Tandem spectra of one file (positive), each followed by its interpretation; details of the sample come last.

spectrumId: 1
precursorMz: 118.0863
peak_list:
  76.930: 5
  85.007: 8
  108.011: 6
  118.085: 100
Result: Best ion formula, uncertain: C5H12NO2+. RT 8.4 min.

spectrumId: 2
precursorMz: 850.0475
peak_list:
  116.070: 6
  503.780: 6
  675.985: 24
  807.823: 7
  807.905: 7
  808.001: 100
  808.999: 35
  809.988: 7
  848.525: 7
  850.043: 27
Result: Precursor loses C3H6 to 808.001. RT 8.5 min.

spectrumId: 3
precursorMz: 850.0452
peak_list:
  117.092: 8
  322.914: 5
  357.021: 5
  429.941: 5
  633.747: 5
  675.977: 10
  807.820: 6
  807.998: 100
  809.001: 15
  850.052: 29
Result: Precursor loses C3H6 to 807.998. RT 8.5 min.

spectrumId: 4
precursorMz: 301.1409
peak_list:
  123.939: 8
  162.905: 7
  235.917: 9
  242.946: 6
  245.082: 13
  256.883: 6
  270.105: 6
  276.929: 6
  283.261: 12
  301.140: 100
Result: Composition C16H22NaO4+; not identified further. Another ion of the same compound would help confirm this. RT 8.7 min.

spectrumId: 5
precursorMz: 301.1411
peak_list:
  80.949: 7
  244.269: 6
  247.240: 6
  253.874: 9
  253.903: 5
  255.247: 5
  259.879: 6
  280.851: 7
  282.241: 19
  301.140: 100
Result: Composition C16H22NaO4+; not identified further. Another ion of the same compound would help confirm this. RT 8.7 min.

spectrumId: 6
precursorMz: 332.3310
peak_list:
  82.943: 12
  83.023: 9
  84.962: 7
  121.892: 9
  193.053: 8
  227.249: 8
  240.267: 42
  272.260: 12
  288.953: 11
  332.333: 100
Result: Tentatively Benzyl-dimethyl-tetradecylammonium, CCCCCCCCCCCCCC[N+](C)(C)Cc1ccccc1 or a related isomer (C23H42N, [M]+). RT 8.8 min.

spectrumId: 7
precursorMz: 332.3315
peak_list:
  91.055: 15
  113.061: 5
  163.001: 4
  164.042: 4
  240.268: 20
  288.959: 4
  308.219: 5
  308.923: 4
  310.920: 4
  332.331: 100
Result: Tentatively Benzyl-dimethyl-tetradecylammonium, CCCCCCCCCCCCCC[N+](C)(C)Cc1ccccc1 or a related isomer (C23H42N, [M]+). RT 8.8 min.

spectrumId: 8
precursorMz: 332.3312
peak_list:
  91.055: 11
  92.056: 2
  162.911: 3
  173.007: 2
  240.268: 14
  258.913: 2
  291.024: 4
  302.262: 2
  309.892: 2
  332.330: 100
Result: Tentatively Benzyl-dimethyl-tetradecylammonium, CCCCCCCCCCCCCC[N+](C)(C)Cc1ccccc1 or a related isomer (C23H42N, [M]+). RT 8.8 min.

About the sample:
Sample origin: Mus musculus
Mass spectrometer: Bruker impact HD (Q-TOF)
Preparation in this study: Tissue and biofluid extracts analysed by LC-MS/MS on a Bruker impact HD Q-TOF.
Treatment: poly(I:C) (maternal immune stimulation)
Time: embryonic day 17.5
Material: urine
Dataset: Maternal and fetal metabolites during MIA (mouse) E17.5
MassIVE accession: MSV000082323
